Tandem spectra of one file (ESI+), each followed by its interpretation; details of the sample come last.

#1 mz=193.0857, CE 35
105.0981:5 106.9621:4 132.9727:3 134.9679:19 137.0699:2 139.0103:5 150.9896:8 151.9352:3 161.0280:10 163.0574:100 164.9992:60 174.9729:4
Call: Ion formula probably C11H13O3+. This scan alone may not settle the call. Some main peaks are unassigned, so the spectrum may be mixed. Retention 82.0 min.

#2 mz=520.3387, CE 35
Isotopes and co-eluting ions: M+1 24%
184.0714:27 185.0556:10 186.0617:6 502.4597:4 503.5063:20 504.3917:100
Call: Ion formula probably C26H51NO7P+. Some main peaks are unassigned, so the spectrum may be mixed. Retention 82.1 min.

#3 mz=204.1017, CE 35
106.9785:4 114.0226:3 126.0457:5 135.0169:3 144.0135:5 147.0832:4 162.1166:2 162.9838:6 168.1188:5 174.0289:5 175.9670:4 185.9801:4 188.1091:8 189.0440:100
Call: Ion formula probably C12H14NO2+. This scan alone may not settle the call. Some main peaks are unassigned, so the spectrum may be mixed. Retention 82.1 min.

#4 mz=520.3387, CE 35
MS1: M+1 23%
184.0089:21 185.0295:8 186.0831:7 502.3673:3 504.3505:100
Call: Ion formula probably C26H51NO7P+. This scan alone may not settle the call. Some main peaks are unassigned, so the spectrum may be mixed. Retention 82.1 min.

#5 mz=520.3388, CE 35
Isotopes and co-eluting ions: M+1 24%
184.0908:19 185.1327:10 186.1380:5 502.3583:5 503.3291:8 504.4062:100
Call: Ion formula probably C26H51NO7P+. This scan alone may not settle the call. Some main peaks are unassigned, so the spectrum may be mixed. Retention 82.1 min.

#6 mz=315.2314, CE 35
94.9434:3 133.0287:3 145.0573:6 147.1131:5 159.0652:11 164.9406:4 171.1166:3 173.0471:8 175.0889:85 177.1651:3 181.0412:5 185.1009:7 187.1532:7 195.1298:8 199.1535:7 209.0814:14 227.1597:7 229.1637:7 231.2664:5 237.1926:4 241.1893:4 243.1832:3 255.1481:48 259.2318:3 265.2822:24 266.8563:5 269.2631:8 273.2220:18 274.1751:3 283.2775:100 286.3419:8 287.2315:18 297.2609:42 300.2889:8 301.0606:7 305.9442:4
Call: Ion formula probably C21H31O2+. This scan alone may not settle the call. Some main peaks are unassigned, so the spectrum may be mixed. Retention 82.1 min.

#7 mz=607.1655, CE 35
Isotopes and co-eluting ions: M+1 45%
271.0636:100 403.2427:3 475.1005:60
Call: Ion formula probably C28H31O15+. Retention 82.2 min.

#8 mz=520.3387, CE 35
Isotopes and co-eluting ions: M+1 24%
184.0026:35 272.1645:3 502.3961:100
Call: Ion formula probably C26H51NO7P+. This scan alone may not settle the call. Some main peaks are unassigned, so the spectrum may be mixed. Retention 82.4 min.

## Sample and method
Listed for the study as a whole: Petroselinum crispum, blank sample
Acquired on: LTQ-FT (Thermo Fisher Scientific)
Sample metadata: organism: Petroselinum crispum; treatment: greenhouse grown; cultivar: Paramount; tissue: shoot
Title: LC-MS analysis of parsley
Accession: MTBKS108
